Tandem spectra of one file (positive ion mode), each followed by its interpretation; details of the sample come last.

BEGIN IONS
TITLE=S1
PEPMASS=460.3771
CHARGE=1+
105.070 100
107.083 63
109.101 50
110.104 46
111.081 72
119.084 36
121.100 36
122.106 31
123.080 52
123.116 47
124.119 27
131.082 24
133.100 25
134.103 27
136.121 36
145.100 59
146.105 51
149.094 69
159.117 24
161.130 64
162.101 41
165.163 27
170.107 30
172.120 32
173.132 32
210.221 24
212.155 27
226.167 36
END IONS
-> Best ion formula, uncertain: C29H50NO3+. Much of the strong signal is not assigned to this ion. tR 14.0 min.

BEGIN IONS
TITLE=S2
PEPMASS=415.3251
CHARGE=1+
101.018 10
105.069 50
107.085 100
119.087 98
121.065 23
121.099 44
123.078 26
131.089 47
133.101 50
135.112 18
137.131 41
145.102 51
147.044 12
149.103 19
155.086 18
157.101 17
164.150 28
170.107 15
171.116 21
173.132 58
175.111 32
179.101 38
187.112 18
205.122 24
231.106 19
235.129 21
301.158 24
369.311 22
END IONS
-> Small ions: 173.132 C13H17+, 157.101 C12H13+, 155.086 C12H11+, 145.102 C11H13+, 133.101 C10H13+, 105.069 C8H9+. Tentative formulas, best first: C24H47O3S+ 0.12. tR 14.0 min.

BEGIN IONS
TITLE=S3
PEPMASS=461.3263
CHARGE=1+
105.069 14 C8H9+
107.049 23 C7H7O+
107.086 66 C8H11+
109.100 100 C8H13+
119.086 70 C9H11+
121.099 25
133.065 20 C9H9O+
137.062 17
142.062 35
143.085 38 C11H11+
147.116 27 C11H15+
149.097 30 C10H13O+
159.116 27 C12H15+
161.094 14 C11H13O+
161.130 17
162.136 21
163.109 24
167.073 34
171.115 27
175.144 26
187.149 19 C14H19+
190.974 14
192.137 45
207.209 14 C15H27+
211.109 20 C15H15O+
243.099 22 C15H15O3+
243.215 14
251.235 18 C17H31O+
END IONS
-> Best ion formula, uncertain: C28H45O5+. tR 14.1 min.

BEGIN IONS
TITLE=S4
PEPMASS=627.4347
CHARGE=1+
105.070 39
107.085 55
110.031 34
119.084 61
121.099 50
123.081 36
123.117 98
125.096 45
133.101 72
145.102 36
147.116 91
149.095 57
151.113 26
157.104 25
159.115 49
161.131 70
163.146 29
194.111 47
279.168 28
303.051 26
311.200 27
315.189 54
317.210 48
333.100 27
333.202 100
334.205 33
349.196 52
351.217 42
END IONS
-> Small ions: 145.102 C11H13+, 133.101 C10H13+, 123.117 C9H15+, 123.081 C8H11O+, 105.070 C8H9+. tR 14.1 min.

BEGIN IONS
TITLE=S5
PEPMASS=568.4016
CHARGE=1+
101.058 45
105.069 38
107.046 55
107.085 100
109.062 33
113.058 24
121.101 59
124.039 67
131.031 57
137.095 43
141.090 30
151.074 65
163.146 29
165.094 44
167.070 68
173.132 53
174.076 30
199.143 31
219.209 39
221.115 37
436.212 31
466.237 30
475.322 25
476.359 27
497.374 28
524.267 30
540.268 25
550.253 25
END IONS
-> Small ions: 173.132 C13H17+, 121.101 C9H13+, 107.085 C8H11+, 105.069 C8H9+. tR 14.1 min.

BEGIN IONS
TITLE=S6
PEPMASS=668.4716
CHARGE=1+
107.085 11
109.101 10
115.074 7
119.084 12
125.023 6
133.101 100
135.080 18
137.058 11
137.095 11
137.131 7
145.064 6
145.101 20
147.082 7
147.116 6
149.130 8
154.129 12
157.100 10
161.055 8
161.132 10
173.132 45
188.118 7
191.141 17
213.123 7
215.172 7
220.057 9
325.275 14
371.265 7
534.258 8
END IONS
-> Small ions: 173.132 C13H17+, 161.132 C12H17+, 145.101 C11H13+, 133.101 C10H13+, 109.101 C8H13+, 107.085 C8H11+. Tentative formulas, best first: C37H66NO9+ 0.37. tR 14.1 min.

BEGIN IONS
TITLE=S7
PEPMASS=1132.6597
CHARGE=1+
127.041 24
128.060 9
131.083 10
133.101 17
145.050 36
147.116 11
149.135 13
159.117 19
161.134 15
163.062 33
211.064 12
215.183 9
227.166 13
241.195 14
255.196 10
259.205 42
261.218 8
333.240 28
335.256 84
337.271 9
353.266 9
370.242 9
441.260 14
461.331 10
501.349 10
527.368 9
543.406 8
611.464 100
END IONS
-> Small ions: 159.117 C12H15+, 133.101 C10H13+. tR 14.1 min.

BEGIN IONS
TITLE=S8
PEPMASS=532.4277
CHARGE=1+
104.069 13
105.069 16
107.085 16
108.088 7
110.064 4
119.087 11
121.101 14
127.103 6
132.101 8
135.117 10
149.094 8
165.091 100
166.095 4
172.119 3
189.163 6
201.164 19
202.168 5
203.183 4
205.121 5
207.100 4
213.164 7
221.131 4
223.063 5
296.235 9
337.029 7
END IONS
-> Small ions: 135.117 C10H15+, 121.101 C9H13+, 105.069 C8H9+, 104.069 C4H10NO2+. tR 14.1 min.

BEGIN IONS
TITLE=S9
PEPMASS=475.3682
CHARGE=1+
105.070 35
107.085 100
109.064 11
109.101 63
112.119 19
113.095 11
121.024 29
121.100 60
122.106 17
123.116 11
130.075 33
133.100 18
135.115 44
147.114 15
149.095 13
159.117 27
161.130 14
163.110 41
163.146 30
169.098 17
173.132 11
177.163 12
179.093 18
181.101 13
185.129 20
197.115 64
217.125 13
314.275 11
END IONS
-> Small ions: 173.132 C13H17+, 159.117 C12H15+, 133.100 C10H13+, 123.116 C9H15+, 109.101 C8H13+, 105.070 C8H9+. tR 14.1 min.

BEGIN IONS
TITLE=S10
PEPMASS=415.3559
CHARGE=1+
105.068 71 C8H9+
107.086 39 C8H11+
109.098 17
119.084 70 C9H11+
121.099 100 C9H13+
125.099 12
133.101 54 C10H13+
135.082 15
135.117 67 C10H15+
137.097 24 C9H13O+
139.110 29 C9H15O+
143.081 20
145.099 75 C11H13+
147.113 35
149.135 23
159.118 51 C12H15+
161.134 24
163.075 18 C10H11O2+
168.088 38
171.119 30
173.096 14 C12H13O+
173.131 20 C13H17+
183.114 19
188.156 31
221.152 14 C14H21O2+ loss of C14H26
235.191 26
263.203 12
276.091 11
END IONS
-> Best ion formula, uncertain: C28H47O2+. tR 14.2 min.
Possible structures for C28H46O2 [M+H]+ (probability): Cholesterol Formate, CC(C)CCCC(C)C1CCC2C3CC=C4CC(OC=O)CCC4(C)C3CCC12C 23%; something else 77%

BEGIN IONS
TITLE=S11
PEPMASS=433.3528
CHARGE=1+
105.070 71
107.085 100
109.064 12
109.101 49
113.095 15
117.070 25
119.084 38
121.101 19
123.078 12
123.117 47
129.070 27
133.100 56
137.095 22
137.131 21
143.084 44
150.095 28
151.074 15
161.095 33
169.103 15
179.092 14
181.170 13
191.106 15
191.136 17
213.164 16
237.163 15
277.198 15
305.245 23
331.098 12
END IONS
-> Tentative formulas, best first: C24H49O6+ 0.62. Top candidate: [M+H]+ of C24H48O6. If C24H49O6+: peaks explained: 277.198 C14H29O5+, 213.164 C16H21+, 191.106 C12H15O2+, 179.092 C7H15O5+, 161.095 C11H13O+, 151.074 C9H11O2+, 143.084 C11H11+, 137.131 C10H17+, 137.095 C9H13O+, 133.100 C10H13+, 129.070 C10H9+, 123.117 C9H15+, 121.101 C9H13+, 119.084 C9H11+, 117.070 C9H9+, 113.095 C7H13O+, 109.101 C8H13+, 109.064 C7H9O+, 107.085 C8H11+, 105.070 C8H9+. tR 14.2 min.

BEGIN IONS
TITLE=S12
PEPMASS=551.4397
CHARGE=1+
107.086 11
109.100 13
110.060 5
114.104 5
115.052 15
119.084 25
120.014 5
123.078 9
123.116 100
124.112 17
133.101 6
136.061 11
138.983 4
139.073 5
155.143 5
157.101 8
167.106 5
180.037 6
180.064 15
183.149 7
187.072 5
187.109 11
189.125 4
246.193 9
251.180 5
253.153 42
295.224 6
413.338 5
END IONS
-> Small ions: 157.101 C12H13+, 155.143 C10H19O+, 133.101 C10H13+, 124.112 C8H14N+, 123.116 C9H15+, 107.086 C8H11+. Tentative formulas, best first: C32H59N2O5+ 0.29. tR 14.2 min.

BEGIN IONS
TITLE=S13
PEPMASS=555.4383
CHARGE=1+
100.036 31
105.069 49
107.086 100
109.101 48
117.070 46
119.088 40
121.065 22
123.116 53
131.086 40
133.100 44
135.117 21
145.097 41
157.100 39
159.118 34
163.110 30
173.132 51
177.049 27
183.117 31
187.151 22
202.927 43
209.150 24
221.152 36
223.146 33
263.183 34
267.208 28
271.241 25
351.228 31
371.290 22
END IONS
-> Small ions: 173.132 C13H17+, 135.117 C10H15+, 133.100 C10H13+, 131.086 C10H11+, 123.116 C9H15+, 117.070 C9H9+, 109.101 C8H13+, 107.086 C8H11+, 105.069 C8H9+. tR 14.3 min.

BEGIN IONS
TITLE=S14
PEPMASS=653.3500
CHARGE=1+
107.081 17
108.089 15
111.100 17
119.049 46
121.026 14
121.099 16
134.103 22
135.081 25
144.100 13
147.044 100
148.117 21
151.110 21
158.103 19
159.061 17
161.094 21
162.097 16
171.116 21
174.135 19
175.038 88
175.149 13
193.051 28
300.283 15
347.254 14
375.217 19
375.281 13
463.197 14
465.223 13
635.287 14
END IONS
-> Unassigned. tR 14.3 min.

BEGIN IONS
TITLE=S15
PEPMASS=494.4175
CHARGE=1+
103.054 31 C8H7+
105.069 41 C8H9+
107.049 16 C7H7O+
107.085 84 C8H11+
109.101 100 C8H13+
121.063 38 C8H9O+
121.100 25 C9H13+
123.117 28 C9H15+
131.047 25
131.088 31
133.067 30
133.100 29 C10H13+
135.117 35 C10H15+
137.058 48 C8H9O2+
137.094 22 C9H13O+
137.134 16
141.069 15 C11H9+
147.116 14 C11H15+
149.059 26 C9H9O2+
149.132 26 C11H17+
159.116 24 C12H15+
161.133 23 C12H17+
172.119 17
175.149 15 C13H19+
195.119 15
203.178 15 C15H23+
257.223 15
345.280 13
END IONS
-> Best ion formula, uncertain: C30H56NO4+. Another ion of the same compound would help confirm this. tR 14.3 min.

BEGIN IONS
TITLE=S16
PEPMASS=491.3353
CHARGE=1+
103.038 6 C4H7O3+
107.084 17 C8H11+
109.065 8 C7H9O+
109.101 6 C8H13+
119.086 9 C9H11+
121.100 20 C9H13+
123.112 7
125.093 5
129.071 7
133.064 5 C9H9O+
133.102 10
135.078 6
137.059 11 C8H9O2+
147.117 15 C11H15+
157.100 6 C12H13+
159.116 20 C12H15+
163.110 8 C11H15O+
165.130 6
177.089 6 C11H13O2+
182.093 7
185.132 9 C14H17+
197.117 100 C11H17O3+
201.128 9 C14H17O+
213.123 7
231.101 7 C14H15O3+
255.174 6 C18H23O+
277.217 6 C18H29O2+
357.182 8
END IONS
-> Best ion formula, uncertain: C29H47O6+. tR 14.3 min.

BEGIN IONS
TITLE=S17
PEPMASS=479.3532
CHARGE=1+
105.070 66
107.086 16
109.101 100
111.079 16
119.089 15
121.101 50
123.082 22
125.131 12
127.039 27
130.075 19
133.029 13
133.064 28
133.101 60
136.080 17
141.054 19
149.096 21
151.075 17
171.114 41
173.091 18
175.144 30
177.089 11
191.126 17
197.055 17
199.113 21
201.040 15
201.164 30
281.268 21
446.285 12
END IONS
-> Small ions: 133.101 C10H13+, 125.131 C9H17+, 121.101 C9H13+, 109.101 C8H13+, 107.086 C8H11+, 105.070 C8H9+. tR 14.3 min.

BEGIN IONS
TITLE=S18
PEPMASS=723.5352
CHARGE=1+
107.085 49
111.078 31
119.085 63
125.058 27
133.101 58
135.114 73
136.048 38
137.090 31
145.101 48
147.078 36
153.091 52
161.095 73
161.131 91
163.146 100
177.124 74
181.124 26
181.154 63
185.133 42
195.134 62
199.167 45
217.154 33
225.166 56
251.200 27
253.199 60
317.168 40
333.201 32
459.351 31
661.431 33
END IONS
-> Small ions: 145.101 C11H13+, 133.101 C10H13+, 119.085 C9H11+, 107.085 C8H11+. tR 14.4 min.

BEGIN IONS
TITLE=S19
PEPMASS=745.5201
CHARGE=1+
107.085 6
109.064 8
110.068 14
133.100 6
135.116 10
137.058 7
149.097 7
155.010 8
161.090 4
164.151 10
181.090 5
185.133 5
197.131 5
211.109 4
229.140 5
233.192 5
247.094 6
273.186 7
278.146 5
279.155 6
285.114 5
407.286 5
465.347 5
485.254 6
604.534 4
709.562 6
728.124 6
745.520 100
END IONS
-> Small ions: 161.090 C6H13N2O3+, 149.097 C10H13O+, 135.116 C10H15+, 133.100 C10H13+. tR 14.4 min.

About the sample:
Sample origin: Oldenlandia diffusa
Mass spectrometer: 6545 Q-TOF LC/MS
Study design: Herbal medicine extract of Oldenlandia diffusa (BHSSC) was prepared with 50% ethanol and profiled by LC-Q-TOF in positive ion mode. Five replicate data-dependent acquisition runs are provided with no comparison groups.
Preparation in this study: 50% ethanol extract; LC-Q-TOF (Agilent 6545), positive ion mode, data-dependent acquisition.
Material: herbal medicine (traditional Chinese medicine) extract
Extract: 50% ethanol
Dataset: TCM BHSSC 50% EtOH extract Positive ion data
Repository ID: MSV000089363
